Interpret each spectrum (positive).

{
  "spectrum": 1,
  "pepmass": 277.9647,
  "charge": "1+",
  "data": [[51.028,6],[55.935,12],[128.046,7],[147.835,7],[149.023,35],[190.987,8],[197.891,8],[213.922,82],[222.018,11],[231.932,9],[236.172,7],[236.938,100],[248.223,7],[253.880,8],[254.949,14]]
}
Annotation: Best ion formula, uncertain: C9H6NNaO4PS+. Observed at 26.7 min.

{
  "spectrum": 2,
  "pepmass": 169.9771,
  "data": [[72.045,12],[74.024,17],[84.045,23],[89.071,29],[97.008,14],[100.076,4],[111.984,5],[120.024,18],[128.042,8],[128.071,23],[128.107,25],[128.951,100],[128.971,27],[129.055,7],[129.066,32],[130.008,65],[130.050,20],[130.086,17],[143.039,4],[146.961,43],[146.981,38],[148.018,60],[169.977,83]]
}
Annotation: Small ions: 74.024 C2H4NO2+. Observed at 26.7 min.

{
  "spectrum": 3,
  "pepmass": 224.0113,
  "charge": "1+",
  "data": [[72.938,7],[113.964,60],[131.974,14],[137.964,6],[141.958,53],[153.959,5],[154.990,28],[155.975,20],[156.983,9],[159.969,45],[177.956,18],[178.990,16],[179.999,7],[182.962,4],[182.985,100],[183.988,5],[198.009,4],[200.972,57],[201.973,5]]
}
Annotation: Likely inorganic or metal-containing ion. Confidence 0.80. Observed at 26.1 min.

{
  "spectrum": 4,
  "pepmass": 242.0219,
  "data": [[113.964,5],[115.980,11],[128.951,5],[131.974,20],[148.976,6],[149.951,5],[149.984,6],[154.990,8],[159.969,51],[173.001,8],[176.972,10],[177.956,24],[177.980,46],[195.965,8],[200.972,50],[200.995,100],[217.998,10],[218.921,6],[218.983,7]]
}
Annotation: Likely inorganic or metal-containing ion. Confidence 0.80. Observed at 26.1 min.

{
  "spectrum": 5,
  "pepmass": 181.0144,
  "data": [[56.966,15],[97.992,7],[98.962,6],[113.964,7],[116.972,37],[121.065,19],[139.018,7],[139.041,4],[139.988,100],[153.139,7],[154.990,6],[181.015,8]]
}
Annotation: No confident match or formula. Observed at 26.0 min.

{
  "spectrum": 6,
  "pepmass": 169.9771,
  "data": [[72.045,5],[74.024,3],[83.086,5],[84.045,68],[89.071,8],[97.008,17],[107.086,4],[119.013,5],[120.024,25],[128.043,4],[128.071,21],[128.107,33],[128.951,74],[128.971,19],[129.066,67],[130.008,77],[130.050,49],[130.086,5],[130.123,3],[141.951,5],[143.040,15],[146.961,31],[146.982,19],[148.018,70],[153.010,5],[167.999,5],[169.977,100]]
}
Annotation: Unassigned. Observed at 26.0 min.

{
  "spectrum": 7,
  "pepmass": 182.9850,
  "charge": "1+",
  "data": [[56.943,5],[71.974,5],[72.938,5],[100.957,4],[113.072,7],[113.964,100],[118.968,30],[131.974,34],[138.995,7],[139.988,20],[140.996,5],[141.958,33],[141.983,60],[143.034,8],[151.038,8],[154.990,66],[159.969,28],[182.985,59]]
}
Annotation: Likely inorganic or metal-containing ion. Confidence 0.80. Observed at 26.0 min.

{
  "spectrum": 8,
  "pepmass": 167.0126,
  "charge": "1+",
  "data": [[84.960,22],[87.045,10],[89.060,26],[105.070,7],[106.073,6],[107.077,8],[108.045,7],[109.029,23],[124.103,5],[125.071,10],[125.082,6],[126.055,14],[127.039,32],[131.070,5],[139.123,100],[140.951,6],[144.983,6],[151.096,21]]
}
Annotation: Small ions: 87.045 C4H7O2+. Observed at 26.8 min.

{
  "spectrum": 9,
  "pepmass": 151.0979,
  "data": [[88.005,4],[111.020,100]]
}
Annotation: The ion is C7H11N4+. Another ion of the same compound would help confirm this. Some main peaks are unassigned, so the spectrum may be mixed. Observed at 25.4 min.

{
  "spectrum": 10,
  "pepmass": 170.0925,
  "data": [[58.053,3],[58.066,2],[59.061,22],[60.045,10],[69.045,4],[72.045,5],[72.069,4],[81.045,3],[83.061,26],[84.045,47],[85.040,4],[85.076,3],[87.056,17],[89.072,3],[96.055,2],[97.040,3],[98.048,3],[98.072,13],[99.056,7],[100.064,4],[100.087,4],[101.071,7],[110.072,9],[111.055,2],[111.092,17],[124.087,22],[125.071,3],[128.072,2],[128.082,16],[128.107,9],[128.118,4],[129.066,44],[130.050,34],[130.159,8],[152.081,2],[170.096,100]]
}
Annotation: Neutral losses: C2H2O to 128.082, CH2O2 to 124.087, C2H4O2 to 110.072. Small ions: 129.066 C5H9N2O2+, 128.082 C5H10N3O+, 125.071 C6H9N2O+, 111.092 C6H11N2+, 101.071 C4H9N2O+, 99.056 C4H7N2O+, 97.040 C4H5N2O+, 89.072 C3H9N2O+, 87.056 C3H7N2O+, 85.076 C4H9N2+, 85.040 C3H5N2O+, 84.045 C4H6NO+, 83.061 C4H7N2+, 81.045 C4H5N2+, 72.045 C3H6NO+, 69.045 C3H5N2+, 60.045 C2H6NO+, 59.061 C2H7N2+. Often a marker: 84.045 (glutamate or glutamine fragment); isomers are possible. Observed at 24.7 min.

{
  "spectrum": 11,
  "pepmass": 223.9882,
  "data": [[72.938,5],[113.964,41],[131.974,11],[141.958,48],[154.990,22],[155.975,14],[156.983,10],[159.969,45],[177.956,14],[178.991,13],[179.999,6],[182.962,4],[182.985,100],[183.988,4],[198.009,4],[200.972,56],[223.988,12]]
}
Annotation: Likely inorganic or metal-containing ion. Confidence 0.80. Observed at 26.2 min.

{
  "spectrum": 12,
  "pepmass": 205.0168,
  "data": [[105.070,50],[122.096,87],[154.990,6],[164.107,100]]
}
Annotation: Not annotated. Observed at 26.0 min.

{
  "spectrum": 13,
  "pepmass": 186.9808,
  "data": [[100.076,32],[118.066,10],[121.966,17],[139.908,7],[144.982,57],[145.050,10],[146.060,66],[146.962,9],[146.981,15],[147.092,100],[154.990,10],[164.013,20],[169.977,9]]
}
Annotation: No annotation. Observed at 26.2 min.

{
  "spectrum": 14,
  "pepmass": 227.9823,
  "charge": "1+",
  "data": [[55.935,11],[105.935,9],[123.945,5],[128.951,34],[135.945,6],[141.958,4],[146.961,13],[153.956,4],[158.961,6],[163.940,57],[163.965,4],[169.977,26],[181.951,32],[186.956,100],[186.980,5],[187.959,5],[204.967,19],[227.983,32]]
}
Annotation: Likely inorganic or metal-containing ion. Confidence 0.80. Observed at 26.0 min.

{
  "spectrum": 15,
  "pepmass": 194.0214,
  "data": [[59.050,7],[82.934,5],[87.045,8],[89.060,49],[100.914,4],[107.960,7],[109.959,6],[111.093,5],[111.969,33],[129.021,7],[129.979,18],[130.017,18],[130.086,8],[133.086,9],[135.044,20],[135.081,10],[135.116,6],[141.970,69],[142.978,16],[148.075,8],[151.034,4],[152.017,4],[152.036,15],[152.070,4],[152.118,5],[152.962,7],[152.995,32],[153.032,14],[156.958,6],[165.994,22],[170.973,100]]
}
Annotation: Small ions: 89.060 C4H9O2+, 87.045 C4H7O2+, 59.050 C3H7O+. Often a marker: 89.060 (polyethylene glycol unit); isomers are possible. Observed at 26.1 min.

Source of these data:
Listed for the study as a whole: Maribacter ulvicola strain DSM 15366, Algoriphagus sp. PR1, Zobellia uliginosa, Labrenzia sp. 011
Extract: SPE with methanol steps (20, 50, 100%)
Medium: marine broth
Title: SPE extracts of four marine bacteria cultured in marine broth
Tags: Marine bacteria
